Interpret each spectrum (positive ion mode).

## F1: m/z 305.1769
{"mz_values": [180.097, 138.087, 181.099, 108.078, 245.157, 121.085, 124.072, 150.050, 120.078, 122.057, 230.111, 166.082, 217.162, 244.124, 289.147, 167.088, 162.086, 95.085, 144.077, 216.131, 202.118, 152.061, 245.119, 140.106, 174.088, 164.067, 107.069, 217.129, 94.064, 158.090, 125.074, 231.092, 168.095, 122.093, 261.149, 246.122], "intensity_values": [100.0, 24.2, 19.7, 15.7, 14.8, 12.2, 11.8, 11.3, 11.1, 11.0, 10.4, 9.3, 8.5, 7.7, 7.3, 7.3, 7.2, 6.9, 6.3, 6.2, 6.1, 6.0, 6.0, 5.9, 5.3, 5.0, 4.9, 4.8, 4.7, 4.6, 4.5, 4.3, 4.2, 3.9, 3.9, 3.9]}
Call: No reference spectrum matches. No formula scored well. Precursor loses C2H4O2 to 245.157. Small ions: 144.077 C5H10N3O2+, 121.085 C5H13O3+. RT 2.9 min.

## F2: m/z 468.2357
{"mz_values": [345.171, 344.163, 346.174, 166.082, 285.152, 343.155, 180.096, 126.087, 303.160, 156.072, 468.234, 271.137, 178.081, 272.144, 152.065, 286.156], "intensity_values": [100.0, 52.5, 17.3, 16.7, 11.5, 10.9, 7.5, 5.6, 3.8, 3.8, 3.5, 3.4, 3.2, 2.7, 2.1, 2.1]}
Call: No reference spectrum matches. Tentative formulas, best first: C19H38N3O8S+ 0.15. RT 2.9 min.

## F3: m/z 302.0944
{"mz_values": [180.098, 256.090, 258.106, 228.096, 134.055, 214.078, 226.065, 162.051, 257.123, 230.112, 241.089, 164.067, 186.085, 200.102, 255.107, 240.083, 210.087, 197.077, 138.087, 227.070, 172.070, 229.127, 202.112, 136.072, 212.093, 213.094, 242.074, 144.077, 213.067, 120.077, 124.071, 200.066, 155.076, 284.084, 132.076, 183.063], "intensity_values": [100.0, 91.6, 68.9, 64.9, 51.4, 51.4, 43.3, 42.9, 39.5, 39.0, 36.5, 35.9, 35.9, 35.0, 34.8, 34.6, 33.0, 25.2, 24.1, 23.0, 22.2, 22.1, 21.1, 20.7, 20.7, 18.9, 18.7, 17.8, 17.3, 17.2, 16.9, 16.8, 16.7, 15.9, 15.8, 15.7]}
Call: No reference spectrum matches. No formula scored well. Precursor loses H2O to 284.084, CH2O2 to 256.090, C2H4O2 to 242.074. RT 2.9 min.

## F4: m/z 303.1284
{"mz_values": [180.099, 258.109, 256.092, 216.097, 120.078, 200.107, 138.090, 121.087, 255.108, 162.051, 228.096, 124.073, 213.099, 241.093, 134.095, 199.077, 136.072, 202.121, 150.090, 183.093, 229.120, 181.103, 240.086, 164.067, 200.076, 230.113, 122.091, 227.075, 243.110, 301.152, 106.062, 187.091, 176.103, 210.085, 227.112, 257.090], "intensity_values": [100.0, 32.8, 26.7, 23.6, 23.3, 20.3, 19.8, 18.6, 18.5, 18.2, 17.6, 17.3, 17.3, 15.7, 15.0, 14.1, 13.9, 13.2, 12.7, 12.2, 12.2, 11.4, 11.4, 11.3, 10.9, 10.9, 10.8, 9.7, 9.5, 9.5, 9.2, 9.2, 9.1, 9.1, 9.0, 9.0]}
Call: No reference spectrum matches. No formula scored well. Precursor loses C2H5NO2 to 228.096. Small ions: 150.090 C9H12NO+. RT 3.0 min.

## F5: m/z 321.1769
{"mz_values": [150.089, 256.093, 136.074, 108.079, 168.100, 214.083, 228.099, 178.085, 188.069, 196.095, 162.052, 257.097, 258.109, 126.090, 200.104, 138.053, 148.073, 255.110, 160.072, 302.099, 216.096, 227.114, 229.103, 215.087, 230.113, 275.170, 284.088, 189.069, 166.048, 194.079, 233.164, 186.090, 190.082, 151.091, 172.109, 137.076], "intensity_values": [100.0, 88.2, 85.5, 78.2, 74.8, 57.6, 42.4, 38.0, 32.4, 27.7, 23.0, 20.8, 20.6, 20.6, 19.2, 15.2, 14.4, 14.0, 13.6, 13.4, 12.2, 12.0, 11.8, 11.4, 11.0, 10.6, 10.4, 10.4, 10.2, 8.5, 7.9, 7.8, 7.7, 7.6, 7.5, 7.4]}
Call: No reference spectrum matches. No formula scored well. Precursor loses CH2O2 to 275.170, C3H9NO2 to 230.113. RT 3.0 min.

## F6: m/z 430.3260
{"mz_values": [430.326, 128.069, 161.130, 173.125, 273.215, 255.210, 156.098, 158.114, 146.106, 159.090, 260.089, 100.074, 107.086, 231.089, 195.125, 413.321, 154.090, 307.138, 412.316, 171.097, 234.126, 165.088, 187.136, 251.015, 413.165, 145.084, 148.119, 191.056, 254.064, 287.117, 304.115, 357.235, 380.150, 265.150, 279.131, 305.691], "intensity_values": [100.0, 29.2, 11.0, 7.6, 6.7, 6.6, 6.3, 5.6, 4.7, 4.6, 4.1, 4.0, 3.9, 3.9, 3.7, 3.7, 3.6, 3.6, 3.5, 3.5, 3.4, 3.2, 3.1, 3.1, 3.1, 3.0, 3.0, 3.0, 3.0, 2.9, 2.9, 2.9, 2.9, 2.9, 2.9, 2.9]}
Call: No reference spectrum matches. No formula scored well. Precursor loses H2O to 412.316. Small ions: 107.086 C8H11+. RT 3.1 min.

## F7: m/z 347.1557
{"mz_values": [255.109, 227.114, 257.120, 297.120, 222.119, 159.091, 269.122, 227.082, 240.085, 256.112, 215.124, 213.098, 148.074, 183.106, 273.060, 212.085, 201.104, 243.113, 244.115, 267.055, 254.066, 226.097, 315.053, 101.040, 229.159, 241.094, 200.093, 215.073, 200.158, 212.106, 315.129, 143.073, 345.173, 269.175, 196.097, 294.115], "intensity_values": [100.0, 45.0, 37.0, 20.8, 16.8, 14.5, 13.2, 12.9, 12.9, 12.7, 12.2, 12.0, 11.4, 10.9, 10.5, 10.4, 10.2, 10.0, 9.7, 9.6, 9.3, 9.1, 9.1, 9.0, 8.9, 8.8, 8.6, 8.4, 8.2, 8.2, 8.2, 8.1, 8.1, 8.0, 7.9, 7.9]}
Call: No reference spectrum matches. No formula scored well. Small ions: 159.091 C10H11N2+. RT 3.1 min.

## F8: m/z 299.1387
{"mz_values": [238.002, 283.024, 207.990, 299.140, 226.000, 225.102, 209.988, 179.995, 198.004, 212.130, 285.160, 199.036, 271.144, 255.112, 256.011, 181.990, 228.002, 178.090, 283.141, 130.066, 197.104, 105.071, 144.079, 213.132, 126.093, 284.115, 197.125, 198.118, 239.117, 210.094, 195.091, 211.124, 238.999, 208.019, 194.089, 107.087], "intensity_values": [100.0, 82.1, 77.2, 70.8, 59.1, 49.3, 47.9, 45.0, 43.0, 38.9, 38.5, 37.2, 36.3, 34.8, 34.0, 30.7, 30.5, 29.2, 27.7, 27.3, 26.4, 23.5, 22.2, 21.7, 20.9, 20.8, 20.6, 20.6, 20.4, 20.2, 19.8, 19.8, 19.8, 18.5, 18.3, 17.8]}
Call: Tentative composition C17H19N2O3+. A better scan would help confirm this. Some main peaks are unassigned, so the spectrum may be mixed. RT 3.1 min.

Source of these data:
Species: Homo sapiens
Acquired on: maXis
Preparation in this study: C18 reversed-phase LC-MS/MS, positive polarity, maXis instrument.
Material: stool
Clinical group: inflammatory bowel disease
Method: C18 LC-MS/MS, positive mode, maXis
Title: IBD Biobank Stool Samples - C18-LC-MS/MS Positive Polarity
Tags: Human, IBD, Stool
